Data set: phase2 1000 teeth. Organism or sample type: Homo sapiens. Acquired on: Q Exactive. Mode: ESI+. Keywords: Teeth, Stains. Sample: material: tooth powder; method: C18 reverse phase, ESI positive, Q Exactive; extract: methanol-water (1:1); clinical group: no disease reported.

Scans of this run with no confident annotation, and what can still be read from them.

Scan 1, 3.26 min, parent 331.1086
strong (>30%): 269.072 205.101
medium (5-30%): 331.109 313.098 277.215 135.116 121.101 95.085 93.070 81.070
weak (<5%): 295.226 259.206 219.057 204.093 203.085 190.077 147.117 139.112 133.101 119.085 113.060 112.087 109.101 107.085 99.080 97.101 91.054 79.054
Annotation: Candidate ion formulas, none certain: C18H20O4P+ (90% of fragment height); C19H20ClO3+ (90% of fragment height). If right, neutral C18H19O4P, [M+H]+. If C18H20O4P+: main product ions: 313.098 C18H18O3P+, 205.101 C16H13+, 135.116 C10H15+, 121.101 C9H13+, 107.085 C8H11+, 95.085 C7H11+, 93.070 C7H9+, 81.070 C6H9+, 79.054 C6H7+.

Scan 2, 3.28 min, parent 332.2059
strong (>30%): 309.001 297.169 [C16H25O5+ (loss of H2O + NH3)] 278.219 267.160 [C15H23O4+ (loss of CH7NO2)] 81.070 [C6H9+]
medium (5-30%): 327.013 315.121 314.207 270.075 260.209 225.149 [C13H21O3+] 220.060 151.112 [C10H15O+] 136.120 135.117 [C10H15+] 123.117 [C9H15+] 122.104 121.101 [C9H13+] 121.065 [C8H9O+] 113.059 [C6H9O2+] 109.101 [C8H13+] 108.089 107.085 [C8H11+] 96.089 95.086 [C7H11+] 94.073 93.070 [C7H9+] 79.054 [C6H7+]
Annotation: Ion C16H30NO6+, likely [M+NH4]+ of C16H26O6; structure open. This scan alone may not settle the call. (p = 0.91)

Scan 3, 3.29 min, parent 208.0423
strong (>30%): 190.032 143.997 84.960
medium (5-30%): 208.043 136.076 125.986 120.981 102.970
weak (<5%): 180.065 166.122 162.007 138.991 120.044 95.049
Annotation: Reads as inorganic or metal-containing ion. (p = 0.80)

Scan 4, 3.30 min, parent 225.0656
strong (>30%): 225.065 [C13H9N2O2+ (precursor)]
medium (5-30%): 207.055 [C13H7N2O+ (loss of H2O)] 179.060 [C12H7N2+ (loss of CH2O2)]
weak (<5%): 197.070 [C12H9N2O+ (loss of CO)] 179.089
Annotation: [M+H]+ of C13H8N2O2, probably phenazine-1-carboxylic acid, O=C(O)c1cccc2nc3ccccc3nc12. Likely class: Diazanaphthalenes. (p = 0.90).
Candidates for C13H8N2O2 [M+H]+, with the chance of each: phenazine-1-carboxylic acid, O=C(O)c1cccc2nc3ccccc3nc12 0.90; none of these 0.10

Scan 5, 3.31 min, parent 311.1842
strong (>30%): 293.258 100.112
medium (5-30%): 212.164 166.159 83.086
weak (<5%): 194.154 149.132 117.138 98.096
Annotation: Ion formula probably C17H27O5+. This scan alone may not settle the call. Much of the strong signal is not assigned to this ion.

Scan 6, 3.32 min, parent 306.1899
strong (>30%): 289.164 [C14H25O6+ (loss of NH3)] 133.086 [C6H13O3+] 113.060 [C6H9O2+] 89.060 [C4H9O2+]
medium (5-30%): 219.174 201.112 [C10H17O4+] 129.091 [C7H13O2+] 115.075 [C6H11O2+]
weak (<5%): 278.176 261.134 216.102 185.096 183.102 157.086 155.106 [C9H15O2+] 147.102 111.080 88.076 83.086 82.056
Annotation: Ion C14H28NO6+, likely [M+NH4]+ of C14H24O6; structure open. (p = 0.75).
Candidates for C14H24O6 [M+NH4]+, with the chance of each: O=C1CCCCCCC(=O)OCCOCCOCCO1 (in silico) 0.09; 1,4,7,10,13,16-hexaoxacycloicos-18-yne, C1#CCOCCOCCOCCOCCOCCOC1 0.05; CC1(C)C(=O)OCCOCCOCCOC(=O)C1(C)C (in silico) 0.04; none of these 0.82

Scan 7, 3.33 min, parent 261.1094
strong (>30%): 129.091 [C7H13O2+] 115.075 [C6H11O2+]
medium (5-30%): 147.101 [C7H15O3+] 97.065 [C6H9O+]
weak (<5%): 261.109 [C13H18NaO4+ (precursor)] 155.106 87.080 [C5H11O+] 79.054
Annotation: Ion formula probably C13H18NaO4+. This scan alone may not settle the call. (p = 0.70).
Candidates for C13H18O4 [M+Na]+, with the chance of each: CCCC(=O)OC1C2CC3C(=O)OC1(C)C3C2 0.09; CCCC(=O)OC1C2OC(=O)C3CC1(C)CC32 0.03; CCCC(=O)OC1C2CC3CC2C(=O)OC31C 0.03; none of these 0.85

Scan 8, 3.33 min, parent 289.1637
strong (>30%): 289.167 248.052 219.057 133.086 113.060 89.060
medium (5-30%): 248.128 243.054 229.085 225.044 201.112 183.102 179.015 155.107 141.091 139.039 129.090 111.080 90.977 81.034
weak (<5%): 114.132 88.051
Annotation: Candidate ion formulas, none certain: C14H25O6+ (56% of fragment height). By mass alone: 155.107 C9H15O2+, 133.086 C6H13O3+, 113.060 C6H9O2+, 111.080 C7H11O+, 89.060 C4H9O2+, 81.034 C5H5O+. Possible markers: 133.086 (polyethylene glycol unit), 89.060 (polyethylene glycol unit).
